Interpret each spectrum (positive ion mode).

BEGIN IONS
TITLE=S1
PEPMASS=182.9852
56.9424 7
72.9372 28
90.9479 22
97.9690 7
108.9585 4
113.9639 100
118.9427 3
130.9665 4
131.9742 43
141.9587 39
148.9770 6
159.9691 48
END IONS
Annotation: Likely inorganic or metal-containing ion. Eluted at 0.1 min.

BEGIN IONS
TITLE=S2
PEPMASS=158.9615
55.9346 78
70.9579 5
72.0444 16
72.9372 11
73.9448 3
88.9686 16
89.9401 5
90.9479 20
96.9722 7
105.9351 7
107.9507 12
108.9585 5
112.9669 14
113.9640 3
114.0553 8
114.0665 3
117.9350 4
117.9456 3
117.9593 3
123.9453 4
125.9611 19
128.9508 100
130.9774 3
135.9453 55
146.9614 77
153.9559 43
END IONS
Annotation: Likely inorganic or metal-containing ion. Eluted at 0.1 min.

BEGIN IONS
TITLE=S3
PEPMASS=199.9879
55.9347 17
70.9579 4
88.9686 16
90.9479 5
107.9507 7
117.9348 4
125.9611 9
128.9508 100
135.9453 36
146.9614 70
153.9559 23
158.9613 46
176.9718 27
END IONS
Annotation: Likely inorganic or metal-containing ion. Eluted at 0.1 min.

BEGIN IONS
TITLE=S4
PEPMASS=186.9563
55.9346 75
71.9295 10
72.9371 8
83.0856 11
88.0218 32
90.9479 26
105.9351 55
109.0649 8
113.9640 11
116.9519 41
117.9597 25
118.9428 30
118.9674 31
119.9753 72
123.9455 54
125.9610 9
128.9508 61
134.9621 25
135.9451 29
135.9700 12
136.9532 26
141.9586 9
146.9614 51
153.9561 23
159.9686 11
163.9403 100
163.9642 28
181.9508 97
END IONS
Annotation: Likely inorganic or metal-containing ion. Eluted at 0.1 min.

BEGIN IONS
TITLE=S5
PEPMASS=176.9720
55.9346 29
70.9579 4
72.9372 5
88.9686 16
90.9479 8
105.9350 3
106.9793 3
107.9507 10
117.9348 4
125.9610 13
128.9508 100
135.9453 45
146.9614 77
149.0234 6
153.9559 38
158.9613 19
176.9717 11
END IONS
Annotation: Likely inorganic or metal-containing ion. Eluted at 0.1 min.

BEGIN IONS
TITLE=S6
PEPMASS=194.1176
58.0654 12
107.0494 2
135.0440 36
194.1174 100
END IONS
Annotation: [M]+ of C11H16NO2; a weak lead is (4-carboxyphenyl)methyl-trimethylazanium, C[N+](C)(C)Cc1ccc(C(=O)O)cc1 or something close to it. Eluted at 0.2 min.
Chance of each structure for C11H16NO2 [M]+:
(4-carboxyphenyl)methyl-trimethylazanium, C[N+](C)(C)Cc1ccc(C(=O)O)cc1 0.35
(3-carboxyphenyl)methyl-trimethylazanium, C[N+](C)(C)Cc1cccc(C(=O)O)c1 0.06
something else 0.59
Peak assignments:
194.1174 = precursor
135.0440 = C8H7O2+
107.0494 = C7H7O+
58.0654 = C3H8N+

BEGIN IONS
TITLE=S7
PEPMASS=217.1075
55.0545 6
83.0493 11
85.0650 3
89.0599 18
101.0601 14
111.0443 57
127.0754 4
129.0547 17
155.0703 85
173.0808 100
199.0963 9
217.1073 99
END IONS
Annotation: C10H17O5+; most likely C10H16O5 as [M+H]+. No structure assigned. Eluted at 0.3 min.
Chance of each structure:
Lactone G (AA-DEG), O=C1CCCCC(=O)OCCOCCO1 as [M+H]+ 0.29
bis(2-hydroxyethyl) hexanedioate, O=C(CCCCC(=O)OCCO)OCCO as [M+H-H2O]+ 0.05
something else 0.66
Peak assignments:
217.1073 = precursor
199.0963 = C10H15O4+
173.0808 = C8H13O4+
155.0703 = C8H11O3+
129.0547 = C6H9O3+
111.0443 = C6H7O2+
101.0601 = C5H9O2+
89.0599 = C4H9O2+
83.0493 = C5H7O+
55.0545 = C4H7+

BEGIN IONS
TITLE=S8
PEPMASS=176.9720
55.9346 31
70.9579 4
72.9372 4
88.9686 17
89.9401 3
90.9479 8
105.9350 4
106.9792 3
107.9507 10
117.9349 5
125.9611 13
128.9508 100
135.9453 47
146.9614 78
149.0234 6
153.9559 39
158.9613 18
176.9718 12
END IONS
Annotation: Likely inorganic or metal-containing ion. Eluted at 0.6 min.

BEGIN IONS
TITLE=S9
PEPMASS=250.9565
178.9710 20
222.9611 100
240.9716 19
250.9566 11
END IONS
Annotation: Likely inorganic or metal-containing ion. Eluted at 0.6 min.

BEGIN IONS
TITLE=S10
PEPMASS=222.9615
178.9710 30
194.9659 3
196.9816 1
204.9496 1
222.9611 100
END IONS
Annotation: Likely inorganic or metal-containing ion. Eluted at 0.7 min.

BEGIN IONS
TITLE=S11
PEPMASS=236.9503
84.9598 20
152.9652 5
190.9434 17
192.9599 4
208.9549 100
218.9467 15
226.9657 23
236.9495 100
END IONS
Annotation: Likely inorganic or metal-containing ion. Eluted at 0.7 min.

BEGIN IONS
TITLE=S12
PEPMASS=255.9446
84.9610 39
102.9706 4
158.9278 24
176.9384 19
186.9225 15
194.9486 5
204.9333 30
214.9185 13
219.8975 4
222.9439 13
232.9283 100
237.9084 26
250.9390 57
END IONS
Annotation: Likely inorganic or metal-containing ion. Eluted at 0.7 min.

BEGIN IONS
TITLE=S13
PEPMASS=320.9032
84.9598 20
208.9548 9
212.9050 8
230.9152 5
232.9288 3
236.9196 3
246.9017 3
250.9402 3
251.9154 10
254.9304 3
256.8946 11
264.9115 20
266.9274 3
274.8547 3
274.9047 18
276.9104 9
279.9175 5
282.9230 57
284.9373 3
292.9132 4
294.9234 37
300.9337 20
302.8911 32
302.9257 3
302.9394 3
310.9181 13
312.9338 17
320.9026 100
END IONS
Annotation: Likely inorganic or metal-containing ion. Eluted at 0.7 min.

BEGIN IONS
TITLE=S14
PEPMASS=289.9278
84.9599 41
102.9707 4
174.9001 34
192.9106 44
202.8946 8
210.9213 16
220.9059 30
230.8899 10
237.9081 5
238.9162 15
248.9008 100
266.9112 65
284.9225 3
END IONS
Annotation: Likely inorganic or metal-containing ion. Eluted at 0.7 min.

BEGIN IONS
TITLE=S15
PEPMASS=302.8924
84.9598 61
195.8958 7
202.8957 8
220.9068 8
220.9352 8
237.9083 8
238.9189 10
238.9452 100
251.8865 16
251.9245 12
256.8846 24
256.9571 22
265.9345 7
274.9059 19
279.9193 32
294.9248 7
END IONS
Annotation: Likely inorganic or metal-containing ion. Eluted at 0.7 min.

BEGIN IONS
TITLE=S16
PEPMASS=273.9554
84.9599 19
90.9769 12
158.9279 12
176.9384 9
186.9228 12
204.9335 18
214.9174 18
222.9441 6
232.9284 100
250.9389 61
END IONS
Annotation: Likely inorganic or metal-containing ion. Eluted at 0.7 min.

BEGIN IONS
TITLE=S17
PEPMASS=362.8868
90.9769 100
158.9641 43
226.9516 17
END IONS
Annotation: Likely inorganic or metal-containing ion. This scan alone may not settle the call. Eluted at 0.7 min.

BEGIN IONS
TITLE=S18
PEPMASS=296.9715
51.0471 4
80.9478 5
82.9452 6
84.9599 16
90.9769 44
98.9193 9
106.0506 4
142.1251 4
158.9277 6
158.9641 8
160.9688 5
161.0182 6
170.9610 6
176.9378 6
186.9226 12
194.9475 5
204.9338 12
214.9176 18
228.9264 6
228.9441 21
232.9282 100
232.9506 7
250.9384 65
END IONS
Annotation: Likely inorganic or metal-containing ion. Eluted at 0.7 min.

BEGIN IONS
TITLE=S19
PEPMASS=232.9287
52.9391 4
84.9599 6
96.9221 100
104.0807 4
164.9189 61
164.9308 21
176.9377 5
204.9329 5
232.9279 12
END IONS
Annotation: Likely inorganic or metal-containing ion. Eluted at 0.7 min.

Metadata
Source given for the study: Cyanobacteria
MS platform: Q Exactive
Preparation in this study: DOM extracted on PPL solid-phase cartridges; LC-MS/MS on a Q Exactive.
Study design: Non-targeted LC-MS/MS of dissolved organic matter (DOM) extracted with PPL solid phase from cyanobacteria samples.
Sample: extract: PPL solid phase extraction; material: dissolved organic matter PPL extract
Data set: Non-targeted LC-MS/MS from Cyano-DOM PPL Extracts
